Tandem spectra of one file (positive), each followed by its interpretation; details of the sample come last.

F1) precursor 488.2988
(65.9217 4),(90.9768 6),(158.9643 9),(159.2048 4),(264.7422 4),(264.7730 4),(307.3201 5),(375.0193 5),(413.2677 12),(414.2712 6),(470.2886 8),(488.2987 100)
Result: [M+Na]+ of C26H43NO6; a weak lead is glycocholic acid, CC(CCC(=O)NCC(=O)O)C1CCC2C3C(O)CC4CC(O)CCC4(C)C3CC(O)C12C or something close to it. RT 3.9 min.

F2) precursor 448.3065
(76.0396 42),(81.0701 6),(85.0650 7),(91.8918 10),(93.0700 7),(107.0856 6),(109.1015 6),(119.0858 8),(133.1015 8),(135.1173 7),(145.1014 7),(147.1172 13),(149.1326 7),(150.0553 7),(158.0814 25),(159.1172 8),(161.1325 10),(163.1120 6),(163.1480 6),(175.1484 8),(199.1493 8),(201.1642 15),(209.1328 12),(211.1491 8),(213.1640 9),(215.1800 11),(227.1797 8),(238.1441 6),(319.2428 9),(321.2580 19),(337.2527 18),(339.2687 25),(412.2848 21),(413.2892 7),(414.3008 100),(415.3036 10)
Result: Ion formula C26H42NO5+; adduct and structure open. Estimated probability 1.00. RT 3.9 min.
Annotated peaks: 412.2848 C26H38NO3+ (2 H2O lost) | 339.2687 C24H35O+ (C2H7NO4 lost) | 337.2527 C24H33O+ (C2H9NO4 lost) | 321.2580 C24H33+ (C2H9NO5 lost) | 319.2428 C24H31+ (C2H11NO5 lost) | 238.1441 C13H20NO3+ | 227.1797 C17H23+ | 215.1800 C16H23+ | 213.1640 C16H21+ | 211.1491 C16H19+ | 209.1328 C16H17+ | 201.1642 C15H21+ | 199.1493 C15H19+ | 175.1484 C13H19+ | 163.1480 C12H19+ | 163.1120 C11H15O+ | 161.1325 C12H17+ | 159.1172 C12H15+ | 158.0814 C7H12NO3+ | 150.0553 C8H8NO2+ | 149.1326 C11H17+ | 147.1172 C11H15+ | 145.1014 C11H13+ | 135.1173 C10H15+ | 133.1015 C10H13+ | 119.0858 C9H11+ | 109.1015 C8H13+ | 107.0856 C8H11+ | 93.0700 C7H9+ | 85.0650 C5H9O+ | 81.0701 C6H9+ | 76.0396 C2H6NO2+

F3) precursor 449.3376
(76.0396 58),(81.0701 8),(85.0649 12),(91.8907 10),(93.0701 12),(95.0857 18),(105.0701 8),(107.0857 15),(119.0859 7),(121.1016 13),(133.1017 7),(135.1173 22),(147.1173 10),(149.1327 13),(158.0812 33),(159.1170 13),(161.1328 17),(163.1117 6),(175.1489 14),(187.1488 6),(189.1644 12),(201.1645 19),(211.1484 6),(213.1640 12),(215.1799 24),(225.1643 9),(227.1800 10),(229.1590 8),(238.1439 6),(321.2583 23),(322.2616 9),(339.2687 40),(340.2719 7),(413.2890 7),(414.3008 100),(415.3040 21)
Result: Ion formula probably C26H45N2O4+. Estimated probability 0.54. RT 3.9 min.
Annotated peaks: 414.3008 C26H40NO3+ (H2O + NH3 lost) | 339.2687 C24H35O+ (C2H10N2O3 lost) | 321.2583 C24H33+ (C2H12N2O4 lost) | 238.1439 C13H20NO3+ | 229.1590 C16H21O+ | 227.1800 C17H23+ | 225.1643 C17H21+ | 215.1799 C16H23+ | 213.1640 C16H21+ | 211.1484 C16H19+ | 201.1645 C15H21+ | 189.1644 C14H21+ | 187.1488 C14H19+ | 175.1489 C13H19+ | 163.1117 C11H15O+ | 161.1328 C12H17+ | 159.1170 C12H15+ | 158.0812 C7H12NO3+ | 149.1327 C11H17+ | 147.1173 C11H15+ | 135.1173 C10H15+ | 133.1017 C10H13+ | 121.1016 C9H13+ | 119.0859 C9H11+ | 107.0857 C8H11+ | 105.0701 C8H9+ | 95.0857 C7H11+ | 93.0701 C7H9+ | 85.0649 C5H9O+ | 81.0701 C6H9+ | 76.0396 C2H6NO2+
Ranked candidates for C26H41NO4 [M+NH4]+: CC(CCC(=O)NCC(=O)O)C1CCC2C3CC=C4CC(O)CCC4(C)C3CCC12C (0.12) | none of these (0.88)

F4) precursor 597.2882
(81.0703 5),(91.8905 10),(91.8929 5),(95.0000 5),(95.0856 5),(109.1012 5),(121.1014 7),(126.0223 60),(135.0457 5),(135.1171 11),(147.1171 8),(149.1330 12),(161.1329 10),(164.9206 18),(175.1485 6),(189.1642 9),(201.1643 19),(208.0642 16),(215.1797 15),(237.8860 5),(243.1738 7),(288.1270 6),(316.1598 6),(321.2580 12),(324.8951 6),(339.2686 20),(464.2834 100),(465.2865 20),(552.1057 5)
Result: Ion formula C26H49N2O9S2+; adduct and structure open. Likely class: Steroids and steroid derivatives. Estimated probability 0.99. RT 4.0 min.
Annotated peaks: 339.2686 C24H35O+ | 288.1270 C13H22NO4S+ | 215.1797 C16H23+ | 208.0642 C7H14NO4S+ | 201.1643 C15H21+ | 189.1642 C14H21+ | 175.1485 C13H19+ | 161.1329 C12H17+ | 149.1330 C11H17+ | 147.1171 C11H15+ | 135.1171 C10H15+ | 126.0223 C2H8NO3S+ | 121.1014 C9H13+ | 109.1012 C8H13+ | 95.0856 C7H11+ | 81.0703 C6H9+

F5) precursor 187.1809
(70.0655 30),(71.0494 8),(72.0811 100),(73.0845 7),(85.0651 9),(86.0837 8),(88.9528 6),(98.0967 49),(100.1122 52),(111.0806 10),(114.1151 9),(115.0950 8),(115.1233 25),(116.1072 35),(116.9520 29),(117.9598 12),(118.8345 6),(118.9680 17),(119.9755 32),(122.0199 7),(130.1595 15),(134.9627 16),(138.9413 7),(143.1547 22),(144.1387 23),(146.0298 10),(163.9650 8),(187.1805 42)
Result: Ion formula probably C10H23N2O+. Estimated probability 0.82. RT 4.0 min.
Annotated peaks: 187.1805 precursor | 144.1387 C8H18NO+ (C2H5N lost) | 143.1547 C8H19N2+ (C2H4O lost) | 130.1595 C8H20N+ (C2H3NO lost) | 116.1072 C6H14NO+ (C4H9N lost) | 115.1233 C6H15N2+ (C4H8O lost) | 100.1122 C6H14N+ (C4H9NO lost) | 98.0967 C6H12N+ (C4H11NO lost) | 85.0651 C5H9O+ (C5H14N2 lost) | 72.0811 C4H10N+ (C6H13NO lost) | 71.0494 C4H7O+ (C6H16N2 lost) | 70.0655 C4H8N+ (C6H15NO lost)

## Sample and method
Source: Homo sapiens
Instrument: Q Exactive
Study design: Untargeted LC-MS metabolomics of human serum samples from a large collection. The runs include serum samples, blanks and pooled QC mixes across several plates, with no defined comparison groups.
Material: serum
Study: U19 T1000 Serum Untargeted Metabolomics
Accession: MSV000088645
